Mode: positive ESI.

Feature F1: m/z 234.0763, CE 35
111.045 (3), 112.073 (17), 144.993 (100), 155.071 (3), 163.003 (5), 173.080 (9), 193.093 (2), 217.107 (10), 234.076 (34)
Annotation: Tentatively C[N+](C)(CCO)CCCS(=O)(=O)[O-] (C7H17NO4S, [M+Na]+). Estimated probability 0.59. Retention time: 26.3 min.
Annotated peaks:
234.076 C7H17NNaO4S+ (precursor)
163.003 C3H8NaO4S+ (loss of C4H9N)
144.993 C3H6NaO3S+ (loss of C4H11NO)
112.073 C4H11NNaO+
Candidates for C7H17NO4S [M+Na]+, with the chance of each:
C[N+](C)(CCO)CCCS(=O)(=O)[O-] 59%
none of these 41%

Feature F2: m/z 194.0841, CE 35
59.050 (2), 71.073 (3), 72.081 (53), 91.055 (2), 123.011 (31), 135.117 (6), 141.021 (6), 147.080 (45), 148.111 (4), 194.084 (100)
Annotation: C7H16NO3S+; most likely C7H17NO4S as [M+H-H2O]+. No structure assigned. A better scan would help confirm this. Estimated probability 0.71. Retention time: 26.3 min.
Annotated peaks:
194.084 C7H16NO3S+ (precursor)
123.011 C3H7O3S+ (loss of C4H9N)
72.081 C4H10N+
59.050 C3H7O+
Candidates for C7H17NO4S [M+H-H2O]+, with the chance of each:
3-[2-hydroxypropyl(methyl)amino]propane-1-sulfonic acid, CC(O)CN(C)CCCS(=O)(=O)O 32%
none of these 68%

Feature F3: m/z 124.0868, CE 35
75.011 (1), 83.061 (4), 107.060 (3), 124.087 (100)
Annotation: Composition C6H10N3+; not identified further. A better scan would help confirm this. Estimated probability 0.98. Retention time: 26.3 min.
Annotated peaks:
124.087 C6H10N3+ (precursor)
107.060 C6H7N2+ (loss of NH3)
83.061 C4H7N2+ (loss of C2H3N)

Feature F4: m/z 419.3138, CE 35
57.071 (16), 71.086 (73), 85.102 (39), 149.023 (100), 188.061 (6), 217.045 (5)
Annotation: Ranked ion formulas (unconfirmed): C26H43O4+ (93% of fragment height). Assuming C26H43O4+: fragments: 149.023 C8H5O3+, 85.102 C6H13+, 71.086 C5H11+, 57.071 C4H9+. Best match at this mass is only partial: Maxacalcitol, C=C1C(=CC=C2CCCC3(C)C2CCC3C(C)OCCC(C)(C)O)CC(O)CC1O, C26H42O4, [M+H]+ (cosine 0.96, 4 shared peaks). Retention time: 26.3 min.

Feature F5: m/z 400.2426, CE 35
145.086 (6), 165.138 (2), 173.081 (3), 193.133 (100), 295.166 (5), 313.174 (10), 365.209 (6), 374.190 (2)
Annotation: Ranked ion formulas (unconfirmed): C19H34N3O6+ (72% of fragment height). The first would be C19H33N3O6 as [M+H]+. Assuming C19H34N3O6+: fragment formulas: 365.209 C19H29N2O5+, 313.174 C15H25N2O5+, 295.166 C15H23N2O4+, 193.133 C11H17N2O+, 145.086 C7H13O3+. Retention time: 26.3 min.

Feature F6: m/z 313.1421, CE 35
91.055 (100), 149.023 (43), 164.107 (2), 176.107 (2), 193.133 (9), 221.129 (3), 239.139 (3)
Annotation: Likely Benzyl butyl phthalate, CCCCOC(=O)c1ccccc1C(=O)OCc1ccccc1 or a close isomer (C19H20O4, [M+H]+). Estimated probability 0.86. Retention time: 26.5 min.
Annotated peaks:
149.023 C8H5O3+
91.055 C7H7+
Candidates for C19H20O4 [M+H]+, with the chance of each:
Benzyl butyl phthalate, CCCCOC(=O)c1ccccc1C(=O)OCc1ccccc1 86%
none of these 14%

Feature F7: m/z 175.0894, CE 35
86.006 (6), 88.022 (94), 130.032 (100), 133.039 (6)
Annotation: Tentatively N,N-dimethylmorpholine-4-carbothioamide, CN(C)C(=S)N1CCOCC1 (C7H14N2OS, [M+H]+). Estimated probability 0.59. Retention time: 26.5 min.
Annotated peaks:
130.032 C5H8NOS+ (loss of C2H7N)
88.022 C3H6NS+ (loss of C4H9NO)
86.006 C3H4NS+ (loss of C4H11NO)
Candidates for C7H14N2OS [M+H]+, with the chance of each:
N,N-dimethylmorpholine-4-carbothioamide, CN(C)C(=S)N1CCOCC1 59%
none of these 41%

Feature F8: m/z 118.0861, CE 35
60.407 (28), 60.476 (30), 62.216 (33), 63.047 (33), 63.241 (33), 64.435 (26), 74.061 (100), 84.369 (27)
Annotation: Composition C5H12NO2+; not identified further. A better scan would help confirm this. Some main peaks are unassigned, so the spectrum may be mixed. Retention time: 26.5 min.

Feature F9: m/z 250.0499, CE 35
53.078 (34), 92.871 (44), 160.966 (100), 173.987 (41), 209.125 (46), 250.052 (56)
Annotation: Composition C7H17KNO4S+; not identified further. Another ion of the same compound would help confirm this. Some main peaks are unassigned, so the spectrum may be mixed. Retention time: 26.5 min.

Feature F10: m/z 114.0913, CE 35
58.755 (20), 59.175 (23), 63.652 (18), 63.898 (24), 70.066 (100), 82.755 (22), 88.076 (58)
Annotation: C6H12NO+; most likely C6H11NO as [M+H]+. No structure assigned. Estimated probability 0.77. Retention time: 26.6 min.
Annotated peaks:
88.076 C4H10NO+ (loss of C2H2)
70.066 C4H8N+ (loss of C2H4O)
Candidates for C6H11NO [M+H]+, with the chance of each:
2,4,5-trimethyl-2,5-dihydro-1,3-oxazole, CC1=NC(C)OC1C 28%
none of these 72%

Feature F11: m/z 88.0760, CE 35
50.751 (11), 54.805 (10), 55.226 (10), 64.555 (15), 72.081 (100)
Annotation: Composition C4H10NO+; not identified further. A better scan would help confirm this. Retention time: 26.6 min.

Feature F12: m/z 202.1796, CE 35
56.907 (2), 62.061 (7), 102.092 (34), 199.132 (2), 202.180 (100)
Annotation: Tentatively 4-Hydroxy-1-(2-hydroxyethyl)-2,2,6,6-tetramethylpiperidine, CC1(C)CC(O)CC(C)(C)N1CCO (C11H23NO2, [M+H]+). Estimated probability 0.67. Retention time: 26.6 min.
Annotated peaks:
202.180 C11H24NO2+ (precursor)
102.092 C5H12NO+
62.061 C2H8NO+
Candidates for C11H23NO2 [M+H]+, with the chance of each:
4-Hydroxy-1-(2-hydroxyethyl)-2,2,6,6-tetramethylpiperidine, CC1(C)CC(O)CC(C)(C)N1CCO 67%
none of these 33%

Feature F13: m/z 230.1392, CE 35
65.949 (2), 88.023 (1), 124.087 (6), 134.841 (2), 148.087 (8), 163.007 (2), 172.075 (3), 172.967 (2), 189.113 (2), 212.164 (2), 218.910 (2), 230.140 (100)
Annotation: Composition C12H16N5+; not identified further. A better scan would help confirm this. Estimated probability 0.98. Retention time: 26.6 min.
Annotated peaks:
230.140 C12H16N5+ (precursor)
189.113 C10H13N4+ (loss of C2H3N)
148.087 C8H10N3+ (loss of C4H6N2)
124.087 C6H10N3+

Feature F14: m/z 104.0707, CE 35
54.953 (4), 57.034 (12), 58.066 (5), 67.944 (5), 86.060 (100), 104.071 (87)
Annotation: Tentatively 3-aminoisobutanoic acid, CC(CN)C(=O)O (C4H9NO2, [M+H]+). Estimated probability 0.62. Retention time: 26.7 min.
Annotated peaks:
104.071 C4H10NO2+ (precursor)
86.060 C4H8NO+ (loss of H2O)
58.066 C3H8N+ (loss of CH2O2)
57.034 C3H5O+ (loss of CH5NO)
Candidates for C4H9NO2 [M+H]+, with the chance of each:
3-aminoisobutanoic acid, CC(CN)C(=O)O 62%
none of these 38%

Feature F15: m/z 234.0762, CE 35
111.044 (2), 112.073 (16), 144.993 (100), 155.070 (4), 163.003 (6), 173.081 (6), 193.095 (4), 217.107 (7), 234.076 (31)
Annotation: Tentatively C[N+](C)(CCO)CCCS(=O)(=O)[O-] (C7H17NO4S, [M+Na]+). Estimated probability 0.59. Retention time: 26.7 min.
Annotated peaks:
234.076 C7H17NNaO4S+ (precursor)
163.003 C3H8NaO4S+ (loss of C4H9N)
144.993 C3H6NaO3S+ (loss of C4H11NO)
112.073 C4H11NNaO+
Candidates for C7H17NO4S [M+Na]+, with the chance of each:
C[N+](C)(CCO)CCCS(=O)(=O)[O-] 59%
none of these 41%

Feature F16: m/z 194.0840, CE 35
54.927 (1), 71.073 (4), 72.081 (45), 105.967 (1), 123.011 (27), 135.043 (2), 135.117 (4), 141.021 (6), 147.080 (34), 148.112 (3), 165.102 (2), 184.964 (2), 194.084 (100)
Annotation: C7H16NO3S+; most likely C7H17NO4S as [M+H-H2O]+. No structure assigned. A better scan would help confirm this. Estimated probability 0.71. Retention time: 26.7 min.
Annotated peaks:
194.084 C7H16NO3S+ (precursor)
123.011 C3H7O3S+ (loss of C4H9N)
72.081 C4H10N+
Candidates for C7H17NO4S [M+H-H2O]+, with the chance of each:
3-[2-hydroxypropyl(methyl)amino]propane-1-sulfonic acid, CC(O)CN(C)CCCS(=O)(=O)O 32%
none of these 68%

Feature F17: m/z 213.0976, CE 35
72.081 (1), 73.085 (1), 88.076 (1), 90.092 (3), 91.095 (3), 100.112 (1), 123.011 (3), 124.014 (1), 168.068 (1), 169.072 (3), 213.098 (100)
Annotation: Composition C7H18NO4S+; not identified further. The selected precursor is its M+1 isotope peak. Estimated probability 0.98. Retention time: 26.7 min.

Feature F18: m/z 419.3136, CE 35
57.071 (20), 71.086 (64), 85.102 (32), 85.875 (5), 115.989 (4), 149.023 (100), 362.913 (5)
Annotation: Ranked ion formulas (unconfirmed): C26H43O4+ (82% of fragment height). Assuming C26H43O4+: fragments: 149.023 C8H5O3+, 85.102 C6H13+, 71.086 C5H11+, 57.071 C4H9+. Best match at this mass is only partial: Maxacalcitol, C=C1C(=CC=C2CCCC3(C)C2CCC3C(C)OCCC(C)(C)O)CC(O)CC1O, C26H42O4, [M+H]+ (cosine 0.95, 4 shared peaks). Retention time: 26.8 min.

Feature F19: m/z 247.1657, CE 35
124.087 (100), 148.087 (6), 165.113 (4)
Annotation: Best ion formula, uncertain: C12H19N6+. Estimated probability 0.74. Retention time: 26.9 min.
Annotated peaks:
165.113 C8H13N4+ (loss of C4H6N2)
148.087 C8H10N3+ (loss of C4H9N3)
124.087 C6H10N3+

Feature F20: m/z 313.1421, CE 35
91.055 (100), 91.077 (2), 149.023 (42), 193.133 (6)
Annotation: Likely Benzyl butyl phthalate, CCCCOC(=O)c1ccccc1C(=O)OCc1ccccc1 or a close isomer (C19H20O4, [M+H]+). Estimated probability 0.86. Retention time: 26.9 min.
Annotated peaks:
149.023 C8H5O3+
91.055 C7H7+
Candidates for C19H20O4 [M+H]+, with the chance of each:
Benzyl butyl phthalate, CCCCOC(=O)c1ccccc1C(=O)OCc1ccccc1 86%
none of these 14%

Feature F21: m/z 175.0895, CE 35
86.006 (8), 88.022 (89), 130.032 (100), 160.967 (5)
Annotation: Tentatively N,N-dimethylmorpholine-4-carbothioamide, CN(C)C(=S)N1CCOCC1 (C7H14N2OS, [M+H]+). Estimated probability 0.59. Retention time: 26.9 min.
Annotated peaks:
130.032 C5H8NOS+ (loss of C2H7N)
88.022 C3H6NS+ (loss of C4H9NO)
86.006 C3H4NS+ (loss of C4H11NO)
Candidates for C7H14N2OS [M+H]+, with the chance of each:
N,N-dimethylmorpholine-4-carbothioamide, CN(C)C(=S)N1CCOCC1 59%
none of these 41%

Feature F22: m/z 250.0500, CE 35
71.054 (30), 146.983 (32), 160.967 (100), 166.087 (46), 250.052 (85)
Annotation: Composition C7H17KNO4S+; not identified further. Another ion of the same compound would help confirm this. Retention time: 26.9 min.

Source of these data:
Organism or sample type: Mus musculus
Acquired on: Thermo Q Exactive Orbitrap
Preparation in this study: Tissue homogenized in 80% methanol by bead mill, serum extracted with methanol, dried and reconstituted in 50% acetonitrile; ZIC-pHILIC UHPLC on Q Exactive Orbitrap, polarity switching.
Health: diabetic pregnancy (hyperglycemic)
Treatment: 13C-glucose infusion of dam for 3 hours
Genotype: Akita diabetic dam
Material: fetal brain
Time: embryonic day 18
Data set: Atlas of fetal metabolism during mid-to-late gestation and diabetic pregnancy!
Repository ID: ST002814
